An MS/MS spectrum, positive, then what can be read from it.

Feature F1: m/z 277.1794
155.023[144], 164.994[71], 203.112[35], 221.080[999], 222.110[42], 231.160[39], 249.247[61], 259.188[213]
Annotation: The ion is C17H25O3+. A better scan would help confirm this. Some main peaks are unassigned, so the spectrum may be mixed. Elutes at 593 s.

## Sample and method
Organism: Homo sapiens
Mass spectrometer: LTQ Orbitrap Velos
Sample metadata: method: lipidomics, positive mode; time: 0 hours; treatment: icMERS-CoV infection; material: Calu-3 2B4 cells
Title: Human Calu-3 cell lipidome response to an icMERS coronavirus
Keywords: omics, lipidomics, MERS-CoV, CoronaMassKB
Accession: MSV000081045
